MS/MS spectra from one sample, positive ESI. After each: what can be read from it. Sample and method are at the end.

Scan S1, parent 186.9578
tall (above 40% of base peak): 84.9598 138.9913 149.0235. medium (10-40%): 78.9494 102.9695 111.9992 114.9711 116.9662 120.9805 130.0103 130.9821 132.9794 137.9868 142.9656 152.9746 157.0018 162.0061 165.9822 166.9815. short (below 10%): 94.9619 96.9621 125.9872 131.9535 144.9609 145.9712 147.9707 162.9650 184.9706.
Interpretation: Likely inorganic or metal-containing ion. Observed at 0.1 min.

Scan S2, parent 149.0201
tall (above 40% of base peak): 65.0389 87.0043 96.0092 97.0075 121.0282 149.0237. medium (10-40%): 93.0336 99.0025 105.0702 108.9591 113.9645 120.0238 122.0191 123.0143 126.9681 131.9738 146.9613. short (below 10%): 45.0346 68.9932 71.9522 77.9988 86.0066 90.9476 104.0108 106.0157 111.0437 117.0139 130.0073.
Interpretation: The ion is C8H5O3+. Observed at 2.5 min.

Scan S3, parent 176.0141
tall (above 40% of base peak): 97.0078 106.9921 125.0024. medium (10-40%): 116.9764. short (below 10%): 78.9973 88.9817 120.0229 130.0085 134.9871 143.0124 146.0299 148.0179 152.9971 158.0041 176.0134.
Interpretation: Probably not a sample metabolite as such: calcium adduct ion, CaC8H8O2+. Observed at 2.7 min.

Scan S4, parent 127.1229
tall (above 40% of base peak): 57.0699 [C4H9+ (loss of C3H6N2)] 72.0808 [C4H10N+ (loss of C3H5N)]. medium (10-40%): 54.0340 [C3H4N+ (loss of C4H11N)] 55.0545 [C4H7+ (loss of C3H8N2)] 99.0926 [C5H11N2+ (loss of C2H4)] 127.1227 [precursor]. short (below 10%): 45.0335 46.0665 53.0386 [C4H5+ (loss of C3H10N2)] 71.0597 [C3H7N2+ (loss of C4H8)] 77.9991 82.0643 [C5H8N+ (loss of C2H7N)] 84.0811 85.0761 [C4H9N2+ (loss of C3H6)] 86.0060 87.0038 97.0091 108.9592 114.9691.
Interpretation: C7H15N2+; most likely C7H14N2 as [M+H]+. No structure assigned. Observed at 5.1 min.

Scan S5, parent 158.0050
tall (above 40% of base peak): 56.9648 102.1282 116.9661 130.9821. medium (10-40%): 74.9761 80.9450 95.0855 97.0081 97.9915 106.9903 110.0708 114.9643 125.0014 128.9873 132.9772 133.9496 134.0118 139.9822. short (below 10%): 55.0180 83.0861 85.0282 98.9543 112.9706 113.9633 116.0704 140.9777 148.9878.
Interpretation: Small ions: 85.0282 C4H5O2+. Observed at 5.4 min.

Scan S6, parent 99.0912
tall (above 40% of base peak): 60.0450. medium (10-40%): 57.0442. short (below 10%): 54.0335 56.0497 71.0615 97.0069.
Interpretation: C5H11N2+; most likely C5H10N2 as [M+H]+. No structure assigned. Much of the strong signal is not assigned to this ion. Observed at 5.4 min.

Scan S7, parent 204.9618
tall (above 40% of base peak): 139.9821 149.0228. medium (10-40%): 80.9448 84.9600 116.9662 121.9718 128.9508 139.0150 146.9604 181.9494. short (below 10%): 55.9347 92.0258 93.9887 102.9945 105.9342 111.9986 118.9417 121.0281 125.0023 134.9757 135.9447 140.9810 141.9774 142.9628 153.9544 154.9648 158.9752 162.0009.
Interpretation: Likely inorganic or metal-containing ion. Observed at 6.0 min.

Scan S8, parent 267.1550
tall (above 40% of base peak): 57.0700 [C4H9+] 81.0695 [C6H9+]. medium (10-40%): 59.0495 [C3H7O+] 67.0543 [C5H7+] 71.0844 79.0539 [C6H7+] 95.0859 [C7H11+] 98.9846 105.0686 109.1022 121.1013 [C9H13+] 123.0788 [C6H12NaO+] 127.0754 [C7H11O2+] 131.0866 137.1342 141.0904 [C8H13O2+] 147.1172 [C11H15+] 151.1117 [C10H15O+] 173.1348 175.1462 181.1224 [C11H17O2+ (loss of C2H7NaO2)] 185.1302 187.1494 203.8964 210.9969 213.1625 225.1843 229.0086.
Interpretation: Ion formula probably C13H24NaO4+. Observed at 8.7 min.

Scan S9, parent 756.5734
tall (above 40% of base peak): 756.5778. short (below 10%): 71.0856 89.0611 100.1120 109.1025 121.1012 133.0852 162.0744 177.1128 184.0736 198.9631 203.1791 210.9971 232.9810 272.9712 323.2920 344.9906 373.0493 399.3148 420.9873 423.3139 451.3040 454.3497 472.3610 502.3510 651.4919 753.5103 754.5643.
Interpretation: Small ions: 121.1012 C9H13+, 100.1120 C6H14N+, 71.0856 C5H11+. Observed at 10.3 min.

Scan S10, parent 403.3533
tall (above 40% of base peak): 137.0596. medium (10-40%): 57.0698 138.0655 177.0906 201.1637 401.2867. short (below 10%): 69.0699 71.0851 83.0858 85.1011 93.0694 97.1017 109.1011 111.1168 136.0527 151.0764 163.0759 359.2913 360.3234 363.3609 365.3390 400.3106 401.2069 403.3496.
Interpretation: Candidate ion formulas, none certain: C27H47O2+ (score 0.61, explains 73%). Assuming C27H47O2+: peaks explained: 201.1637 C15H21+, 177.0906 C11H13O2+, 137.0596 C8H9O2+, 111.1168 C8H15+, 97.1017 C7H13+, 85.1011 C6H13+, 83.0858 C6H11+, 71.0851 C5H11+, 69.0699 C5H9+, 57.0698 C4H9+. Observed at 11.3 min.

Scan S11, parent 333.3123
tall (above 40% of base peak): 333.3153 [precursor]. medium (10-40%): 57.0699 [C4H9+] 123.0804 [C8H11O+] 137.0964 [C9H13O+] 331.2094. short (below 10%): 71.0861 [C5H11+] 83.0854 [C6H11+] 85.1013 [C6H13+] 91.0537 [C7H7+] 97.0990 109.1000 135.0820 149.0226 151.1118 [C10H15O+] 163.1106 164.1189 [C11H16O+•] 165.1269 [C11H17O+] 181.0858 220.1818 [C15H24O+•] 221.1876 233.1889 [C16H25O+] 240.2690 249.2210 [C17H29O+ (loss of C6H12)] 263.2376 [C18H31O+ (loss of C5H10)] 277.2523 [C19H33O+ (loss of C4H8)] 279.1949 289.2525 [C20H33O+ (loss of C3H8)] 331.2987.
Interpretation: Ion formula probably C23H41O+. Observed at 12.7 min.

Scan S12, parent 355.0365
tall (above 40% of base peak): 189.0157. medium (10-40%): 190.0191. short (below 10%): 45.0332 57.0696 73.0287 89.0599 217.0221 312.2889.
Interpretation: Candidate ion formulas, none certain: C12H16N2NaO5S2+ (score 0.13, explains 85%). Small ions: 73.0287 C3H5O2+, 57.0696 C4H9+. Observed at 15.3 min.

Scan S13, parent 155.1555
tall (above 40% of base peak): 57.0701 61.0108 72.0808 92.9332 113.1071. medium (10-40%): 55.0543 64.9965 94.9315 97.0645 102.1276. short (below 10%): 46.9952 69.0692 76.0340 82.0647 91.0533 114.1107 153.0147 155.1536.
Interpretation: Small ions: 113.1071 C6H13N2+, 102.1276 C6H16N+, 72.0808 C4H10N+, 57.0701 C4H9+, 55.0543 C4H7+. Observed at 15.5 min.

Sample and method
Source: Taonia atomaria
Instrument: LCMS-qTOF
Preparation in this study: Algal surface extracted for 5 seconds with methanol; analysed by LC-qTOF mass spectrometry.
This injection: extract: methanol, 5 s surface rinse; material: algal surface extract
Dataset: Taonia atomaria COHESION project surface extract
Keywords: Seaweed, Surface, Brown algae, Surface metabolites
